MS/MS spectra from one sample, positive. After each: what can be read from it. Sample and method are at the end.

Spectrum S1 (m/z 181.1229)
tall [above 30% of base peak]: 181.1227 [C11H17O2+ precursor]
medium [5-30%]: 91.0537 [C7H7+ (loss of C4H10O2)]; 105.0697 [C8H9+ (loss of C3H8O2)]; 107.0858 [C8H11+ (loss of C3H6O2)]; 121.1009 [C9H13+ (loss of C2H4O2)]; 135.1166 [C10H15+ (loss of CH2O2)]; 145.1006 [C11H13+ (loss of 2 H2O)]; 163.1116 [C11H15O+ (loss of H2O)]; 164.1173
short [below 5%]: 78.8690; 93.0694 [C7H9+ (loss of C4H8O2)]; 95.0897; 102.9987; 103.0534 [C8H7+ (loss of C3H10O2)]; 106.0716; 107.0528; 109.0647 [C7H9O+ (loss of C4H8O)]; 111.0418; 115.0543 [C9H7+ (loss of C2H10O2)]; 117.0682; 119.0866; 120.0927; 121.0648 [C8H9O+ (loss of C3H8O)]; 122.0707; 122.1025; 123.0810 [C8H11O+ (loss of C3H6O)]; 125.0597 [C7H9O2+ (loss of C4H8)]; 130.0785; 133.0648 [C9H9O+ (loss of C2H8O)]; 135.0778; 136.1234; 137.1353; 139.0745 [C8H11O2+ (loss of C3H6)]; 146.1048; 147.0978; 153.1270 [C10H17O+ (loss of CO)]
ID: [M+H]+ of C11H16O2, probably Dihydroactinidiolide, CC1(C)CCCC2(C)OC(=O)C=C12. Retention 3.2 min.
Possible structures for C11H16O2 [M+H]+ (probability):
  Dihydroactinidiolide, CC1(C)CCCC2(C)OC(=O)C=C12: 80%
  something else: 20%

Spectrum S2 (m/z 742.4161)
tall [above 30% of base peak]: 742.4159 [C40H57N5NaO7+ precursor]
medium [5-30%]: 333.2050; 387.2013
short [below 5%]: 157.0986; 173.0837 [C11H11NO+•]; 205.1209; 225.0616 [C8H9N4O4+]; 229.1237 [C15H17O2+]; 281.1864; 299.2015 [C20H27O2+]; 301.2129; 316.1621; 317.2053; 328.2593; 347.2320; 348.1956; 350.2037; 355.1886; 359.1805; 360.1795; 377.2186; 393.1773; 393.2415; 397.1871; 398.1875; 401.1986; 421.2456; 431.2039; 432.1785; 432.2756; 449.2411; 506.2953; 724.4222; 740.3821
ID: Tentative composition C40H57N5NaO7+. Retention 3.7 min.

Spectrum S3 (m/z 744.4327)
tall [above 30% of base peak]: 744.4324 [C40H59N5NaO7+ precursor]
medium [5-30%]: 437.1953
short [below 5%]: 119.0869; 134.0953 [C9H12N+]; 219.1306; 231.1057 [C6H16N4NaO4+]; 250.1825; 316.1645; 317.1677; 326.1901; 348.1936; 352.2208; 357.2089; 359.2428; 360.1992; 365.1494; 379.2379; 380.2201; 381.2259; 387.2017; 388.2052; 393.1874; 397.1877; 398.1824; 415.2120; 416.2200; 423.2612; 424.2669; 432.2309; 438.1978; 451.2583; 452.2631; 469.2631; 481.2907; 742.3502; 742.4141
ID: [M+Na]+ of C40H59N5O7; a weak lead is Carmabin B, COc1ccc(CC(C(N)=O)N(C)C(=O)C(C)N(C)C(=O)C(C)NC(=O)C(Cc2ccccc2)N(C)C(=O)C(C)CC(C)CCCCC(C)=O)cc1 or something close to it. Retention 3.8 min.
Possible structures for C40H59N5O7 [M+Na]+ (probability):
  Carmabin B, COc1ccc(CC(C(N)=O)N(C)C(=O)C(C)N(C)C(=O)C(C)NC(=O)C(Cc2ccccc2)N(C)C(=O)C(C)CC(C)CCCCC(C)=O)cc1: 43%
  something else: 57%

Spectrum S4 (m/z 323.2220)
tall [above 30% of base peak]: 305.2124 [C19H29O3+ (loss of H2O)]; 323.2221 [C19H31O4+ precursor]
medium [5-30%]: 107.0845 [C8H11+]; 109.0623; 109.1009 [C8H13+]; 123.0435 [C7H7O2+]; 129.0677; 131.0863 [C10H11+ (loss of C9H20O4)]; 135.0798 [C9H11O+ (loss of C10H20O3)]; 137.0594 [C8H9O2+ (loss of C11H22O2)]; 145.1005 [C11H13+ (loss of C8H18O4)]; 147.0812 [C10H11O+ (loss of C9H20O3)]; 147.1194; 151.0747 [C9H11O2+ (loss of C10H20O2)]; 151.1116 [C10H15O+ (loss of C9H16O3)]; 163.1117 [C11H15O+ (loss of C8H16O3)]; 165.1289; 180.1160; 189.1256; 193.1236; 221.1553; 235.1331 [C14H19O3+ (loss of C5H12O)]; 249.2198 [C17H29O+ (loss of C2H2O3)]; 259.2066 [C18H27O+ (loss of CH2O2 + H2O)]; 275.2351; 277.2169 [C18H29O2+ (loss of CH2O2)]; 288.2044; 295.2259 [C18H31O3+ (loss of CO)]; 296.2298; 303.2319; 304.2356; 306.2135
short [below 5%]: 121.0652 [C8H9O+]; 135.1171 [C10H15+ (loss of C9H16O4)]; 165.0902 [C10H13O2+ (loss of C9H18O2)]; 287.2019 [C19H27O2+ (loss of 2 H2O)]
ID: Likely formula C19H30O4 ([M+H]+, ion C19H31O4+). Retention 3.8 min.

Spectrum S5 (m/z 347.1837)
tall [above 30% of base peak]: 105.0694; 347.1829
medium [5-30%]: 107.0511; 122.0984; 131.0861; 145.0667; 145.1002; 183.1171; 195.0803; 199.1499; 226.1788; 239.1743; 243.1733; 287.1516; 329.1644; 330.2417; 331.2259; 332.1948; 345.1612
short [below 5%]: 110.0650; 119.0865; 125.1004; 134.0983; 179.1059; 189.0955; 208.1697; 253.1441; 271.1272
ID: Tentative composition C18H28NaO5+. This ion alone may not settle the call. Retention 3.4 min.

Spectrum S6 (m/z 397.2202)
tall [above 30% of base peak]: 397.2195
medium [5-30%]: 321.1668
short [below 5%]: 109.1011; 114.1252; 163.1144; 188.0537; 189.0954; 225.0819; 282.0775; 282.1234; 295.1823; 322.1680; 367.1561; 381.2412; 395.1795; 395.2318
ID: The ion is C19H34NaO7+. This ion alone may not settle the call. Retention 3.5 min.

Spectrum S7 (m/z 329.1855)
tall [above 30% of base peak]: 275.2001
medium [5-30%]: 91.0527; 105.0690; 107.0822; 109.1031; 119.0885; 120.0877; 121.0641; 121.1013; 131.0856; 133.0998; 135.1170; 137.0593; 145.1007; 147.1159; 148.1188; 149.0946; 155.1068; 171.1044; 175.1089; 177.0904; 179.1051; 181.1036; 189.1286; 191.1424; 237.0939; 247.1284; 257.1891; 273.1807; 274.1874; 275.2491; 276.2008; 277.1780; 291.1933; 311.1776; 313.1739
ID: Small ions: 145.1007 C11H13+, 135.1170 C10H15+, 131.0856 C10H11+, 121.1013 C9H13+. Retention 3.5 min.

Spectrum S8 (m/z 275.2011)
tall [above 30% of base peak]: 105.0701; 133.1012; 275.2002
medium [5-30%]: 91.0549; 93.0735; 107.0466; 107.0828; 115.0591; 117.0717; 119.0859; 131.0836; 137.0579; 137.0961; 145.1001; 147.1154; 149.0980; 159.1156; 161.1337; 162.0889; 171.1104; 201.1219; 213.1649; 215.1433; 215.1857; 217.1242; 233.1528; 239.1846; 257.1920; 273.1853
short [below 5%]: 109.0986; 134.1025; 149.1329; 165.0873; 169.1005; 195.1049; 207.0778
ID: The ion is C18H27O2+. Retention 3.5 min.

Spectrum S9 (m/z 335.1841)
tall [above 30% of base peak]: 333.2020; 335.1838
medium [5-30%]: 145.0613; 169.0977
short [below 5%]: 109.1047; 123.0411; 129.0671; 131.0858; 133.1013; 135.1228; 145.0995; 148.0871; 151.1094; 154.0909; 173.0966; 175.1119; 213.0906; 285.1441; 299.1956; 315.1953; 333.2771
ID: Tentative composition C17H28NaO5+. A better scan would help confirm this. Retention 3.4 min.

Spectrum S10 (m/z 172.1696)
tall [above 30% of base peak]: 172.1695 [C10H22NO+ precursor]
medium [5-30%]: 116.1069 [C6H14NO+ (loss of C4H8)]; 130.1578
ID: Likely formula C10H21NO ([M+H]+, ion C10H22NO+). Retention 3.4 min.
Possible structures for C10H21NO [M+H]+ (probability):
  N,N-Dibutylacetamide, CCCCN(CCCC)C(C)=O: 39%
  something else: 61%

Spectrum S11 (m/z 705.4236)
tall [above 30% of base peak]: 134.0967 [C9H12N+]; 358.2390 [C22H32NO3+]; 359.2413; 705.4252 [C40H57N4O7+ precursor]
medium [5-30%]: 135.1001; 151.1483 [C11H19+]; 152.1535; 169.1592 [C11H21O+]; 197.1558; 215.1646 [C12H23O3+]; 246.1123 [C14H16NO3+]; 330.2441 [C21H32NO2+]; 357.2049; 360.2473; 369.1824; 429.2755 [C25H37N2O4+]; 514.3296; 515.3331
short [below 5%]: 95.0858 [C7H11+]; 109.1022; 119.0735; 149.1330; 198.1536; 288.2488; 331.2484; 333.2021 [C15H29N2O6+]; 334.2036; 359.1821; 361.2325; 367.1630; 374.2127; 393.1773; 395.1948; 430.2756; 516.3428; 703.3757
ID: Likely formula C40H56N4O7 ([M+H]+, ion C40H57N4O7+). Retention 3.8 min.

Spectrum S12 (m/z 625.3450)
tall [above 30% of base peak]: 222.2218 [C15H28N+]; 625.3436
medium [5-30%]: 188.0551 [C7H10NO5+]; 193.1948 [C14H25+]; 196.0582; 213.0845; 217.1965; 223.2245; 231.0977 [C9H15N2O5+]; 234.2215 [C16H28N+]; 245.1894 [C17H25O+]; 252.2327 [C16H30NO+]; 259.0910 [C10H15N2O6+]; 263.2054; 264.2287 [C12H30N3O3+]; 316.1159; 317.1136 [C16H17N2O5+]; 321.1645; 328.1182 [C18H18NO5+]; 346.1226 [C13H20N3O8+]; 357.1978 [C12H29N4O8+]; 409.2660 [C17H37N4O7+]; 413.1385; 431.1419 [C16H23N4O10+ (loss of C14H26)]; 543.1467; 579.3414 [C29H47N4O8+ (loss of CH2O2)]; 580.3395; 590.2988; 597.3485 [C29H49N4O9+ (loss of CO)]; 598.3569; 607.3359 [C30H47N4O9+ (loss of H2O)]; 608.3326; 623.3380
short [below 5%]: 194.2017; 195.0806 [C14H11O+]; 262.2159 [C17H28NO+]
ID: Tentative composition C30H49N4O10+. Retention 3.6 min.

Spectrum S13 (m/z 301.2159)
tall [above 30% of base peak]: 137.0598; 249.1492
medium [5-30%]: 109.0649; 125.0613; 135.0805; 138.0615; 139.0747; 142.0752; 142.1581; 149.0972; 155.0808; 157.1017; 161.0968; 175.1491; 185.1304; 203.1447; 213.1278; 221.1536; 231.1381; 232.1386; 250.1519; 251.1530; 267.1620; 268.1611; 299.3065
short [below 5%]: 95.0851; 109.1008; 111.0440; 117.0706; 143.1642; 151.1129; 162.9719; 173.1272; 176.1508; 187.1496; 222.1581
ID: Small ions: 157.1017 C12H13+, 142.1581 C9H20N+. Retention 3.5 min.

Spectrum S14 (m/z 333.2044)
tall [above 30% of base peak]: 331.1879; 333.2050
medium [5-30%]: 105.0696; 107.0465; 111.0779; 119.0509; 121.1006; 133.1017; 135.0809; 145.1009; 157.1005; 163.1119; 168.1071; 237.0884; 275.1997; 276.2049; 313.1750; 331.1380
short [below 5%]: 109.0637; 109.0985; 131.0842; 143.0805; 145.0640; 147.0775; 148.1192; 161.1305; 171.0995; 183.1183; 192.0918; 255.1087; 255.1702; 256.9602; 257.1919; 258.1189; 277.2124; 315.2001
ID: Tentative composition C20H29O4+. A better scan would help confirm this. Retention 3.4 min.

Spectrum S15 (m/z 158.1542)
tall [above 30% of base peak]: 158.1540 [C9H20NO+ precursor]
medium [5-30%]: 102.0909 [C5H12NO+ (loss of C4H8)]
short [below 5%]: 116.0030; 116.1054; 146.0084
ID: Likely formula C9H19NO ([M+H]+, ion C9H20NO+). A better scan would help confirm this. Retention 3.3 min.

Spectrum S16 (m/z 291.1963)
tall [above 30% of base peak]: 107.0860 [C8H11+ (loss of C10H16O3)]; 275.2007
medium [5-30%]: 105.0677; 109.0641 [C7H9O+ (loss of C11H18O2)]; 117.0697 [C9H9+ (loss of C9H18O3)]; 121.1004 [C9H13+ (loss of C9H14O3)]; 131.0853 [C10H11+ (loss of C8H16O3)]; 133.1013 [C10H13+ (loss of C8H14O3)]; 137.0604 [C8H9O2+ (loss of C10H18O)]; 143.0854 [C11H11+ (loss of C7H16O3)]; 145.1005 [C11H13+ (loss of C7H14O3)]; 147.0798 [C10H11O+ (loss of C8H16O2)]; 149.0953 [C10H13O+ (loss of C8H14O2)]; 155.0828; 159.0811 [C11H11O+ (loss of C7H16O2)]; 161.0970 [C11H13O+ (loss of C7H14O2)]; 161.1324 [C12H17+ (loss of C6H10O3)]; 163.1100; 171.1132; 173.1330 [C13H17+ (loss of C5H10O3)]; 185.1341; 187.1109 [C13H15O+ (loss of C5H12O2)]; 195.1225; 201.1274 [C14H17O+ (loss of C4H10O2)]; 211.1459; 213.1641 [C16H21+ (loss of C2H6O3)]; 217.1569; 229.1577 [C16H21O+ (loss of C2H6O2)]; 257.1841; 271.1712; 273.1844 [C18H25O2+ (loss of H2O)]; 274.1862; 276.2018; 289.1790; 289.2161; 291.1949 [C18H27O3+ precursor]
ID: The ion is C18H27O3+. Retention 3.4 min.

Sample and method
Organism or sample type: Cyanobacteria
Mass spectrometer: maXis
Study: Cyanobacteria Plate 32 33 34
Tags: cyanobacterial extracts
